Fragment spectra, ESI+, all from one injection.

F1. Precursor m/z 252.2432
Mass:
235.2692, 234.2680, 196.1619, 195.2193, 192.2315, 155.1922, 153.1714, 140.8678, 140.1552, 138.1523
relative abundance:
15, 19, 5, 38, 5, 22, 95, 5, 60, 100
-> Ion formula C15H30N3+; adduct and structure open. This scan alone may not settle the call. Much of the strong signal is not assigned to this ion. Observed at 15.9 min.

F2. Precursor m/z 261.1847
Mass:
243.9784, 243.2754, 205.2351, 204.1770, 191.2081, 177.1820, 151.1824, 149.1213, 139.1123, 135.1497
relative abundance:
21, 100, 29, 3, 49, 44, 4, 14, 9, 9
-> Ion formula C17H25O2+; adduct and structure open. This scan alone may not settle the call. Much of the strong signal is not assigned to this ion. Observed at 15.9 min.

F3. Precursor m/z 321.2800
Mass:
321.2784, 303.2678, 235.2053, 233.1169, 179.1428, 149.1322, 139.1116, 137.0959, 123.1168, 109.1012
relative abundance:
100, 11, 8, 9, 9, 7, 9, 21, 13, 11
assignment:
C21H37O2+ (precursor), C21H35O+, C16H27O+, -, C12H19O+, C11H17+, C9H15O+, C9H13O+, C9H15+, C8H13+
-> C21H37O2+; most likely C21H36O2 as [M+H]+. No structure assigned. Estimated probability 0.76. Observed at 16.0 min.

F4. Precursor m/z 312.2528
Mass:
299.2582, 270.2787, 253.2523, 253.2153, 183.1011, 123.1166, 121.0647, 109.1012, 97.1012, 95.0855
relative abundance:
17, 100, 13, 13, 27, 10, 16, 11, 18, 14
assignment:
-, -, C17H33O+, C16H29O2+, C10H15O3+, C9H15+, C8H9O+, C8H13+, C7H13+, C7H11+
-> Best ion formula, uncertain: C18H34NO3+. This scan alone may not settle the call. Estimated probability 0.52. Observed at 16.0 min.

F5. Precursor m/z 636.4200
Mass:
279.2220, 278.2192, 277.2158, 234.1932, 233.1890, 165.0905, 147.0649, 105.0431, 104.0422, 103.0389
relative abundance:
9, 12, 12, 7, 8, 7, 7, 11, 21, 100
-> Best ion formula, uncertain: C32H60NO11+. The selected precursor is its M+2 isotope peak. Estimated probability 0.58. Observed at 16.1 min.

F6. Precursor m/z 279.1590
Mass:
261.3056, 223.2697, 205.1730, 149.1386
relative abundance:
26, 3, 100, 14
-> Ion formula C16H23O4+; adduct and structure open. This scan alone may not settle the call. Much of the strong signal is not assigned to this ion. Observed at 16.2 min.

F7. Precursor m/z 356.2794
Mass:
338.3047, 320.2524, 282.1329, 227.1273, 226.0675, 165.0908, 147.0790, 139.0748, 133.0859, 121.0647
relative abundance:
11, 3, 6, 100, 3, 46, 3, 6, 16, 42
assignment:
-, -, -, C12H19O4+, -, C10H13O2+, -, C8H11O2+, -, C8H9O+
-> Tentatively CC(C)(C)CC(C)(C)c1ccc(OCCOCCOCCO)cc1 (C20H34O4, [M+NH4]+). Class: Benzene and substituted derivatives. Estimated probability 0.64. Observed at 16.2 min.
Chance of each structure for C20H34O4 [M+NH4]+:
CC(C)(C)CC(C)(C)c1ccc(OCCOCCOCCO)cc1 0.64
CCCCCC(C)(C)c1ccc(OCCOCCOCCO)cc1 0.06
not listed 0.30

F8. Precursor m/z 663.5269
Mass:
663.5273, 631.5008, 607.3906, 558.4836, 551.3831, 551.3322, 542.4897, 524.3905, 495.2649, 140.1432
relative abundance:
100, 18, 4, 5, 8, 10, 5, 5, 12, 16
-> Neutral losses: CH4O to 631.5008. Small ions: 140.1432 C9H18N+. Observed at 16.2 min.

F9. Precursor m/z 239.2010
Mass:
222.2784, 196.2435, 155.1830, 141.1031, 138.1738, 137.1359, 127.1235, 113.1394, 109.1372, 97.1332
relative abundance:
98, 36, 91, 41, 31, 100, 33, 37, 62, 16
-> Best ion formula, uncertain: C15H27O2+. This scan alone may not settle the call. Much of the strong signal is not assigned to this ion. Observed at 16.2 min.

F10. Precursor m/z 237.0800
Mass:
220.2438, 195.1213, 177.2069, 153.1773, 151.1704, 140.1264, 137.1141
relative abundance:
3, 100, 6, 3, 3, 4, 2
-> Best ion formula, uncertain: C10H13N4OS+. This scan alone may not settle the call. Much of the strong signal is not assigned to this ion. Observed at 16.3 min.

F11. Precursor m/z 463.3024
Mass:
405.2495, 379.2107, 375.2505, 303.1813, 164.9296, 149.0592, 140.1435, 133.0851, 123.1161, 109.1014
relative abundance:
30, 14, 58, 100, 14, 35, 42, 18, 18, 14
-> Small ions: 140.1435 C9H18N+, 123.1161 C9H15+, 109.1014 C8H13+. Observed at 16.6 min.

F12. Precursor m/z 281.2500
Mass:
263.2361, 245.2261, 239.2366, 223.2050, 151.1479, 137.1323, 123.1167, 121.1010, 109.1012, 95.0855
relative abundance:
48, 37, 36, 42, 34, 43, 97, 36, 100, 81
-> No annotation. Observed at 16.6 min.

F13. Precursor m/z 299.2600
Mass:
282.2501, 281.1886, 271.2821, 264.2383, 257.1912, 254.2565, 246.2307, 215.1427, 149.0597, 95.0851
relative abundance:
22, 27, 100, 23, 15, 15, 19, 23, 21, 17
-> Small ions: 95.0851 C7H11+. Observed at 16.7 min.

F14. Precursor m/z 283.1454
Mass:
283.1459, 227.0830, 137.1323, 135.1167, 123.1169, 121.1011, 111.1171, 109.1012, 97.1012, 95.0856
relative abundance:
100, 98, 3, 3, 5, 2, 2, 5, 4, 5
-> Neutral losses: C4H8 to 227.0830. Small ions: 123.1169 C9H15+, 109.1012 C8H13+, 95.0856 C7H11+. Formula candidates: C16H24ClO2+ (86% of fragment height). Observed at 16.7 min.

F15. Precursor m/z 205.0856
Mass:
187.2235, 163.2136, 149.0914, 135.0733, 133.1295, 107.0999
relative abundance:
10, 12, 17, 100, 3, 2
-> Ion formula C12H13O3+; adduct and structure open. This scan alone may not settle the call. Much of the strong signal is not assigned to this ion. Observed at 16.7 min.

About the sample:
Organism: Homo sapiens
MS platform: LTQ Orbitrap Velos
Run details: material: primary human airway epithelial cells; time: 36 h; method: lipidomics LC-MS/MS positive mode, HSS T3 column, LTQ Orbitrap Velos; treatment: icMERS-CoV infection
Dataset: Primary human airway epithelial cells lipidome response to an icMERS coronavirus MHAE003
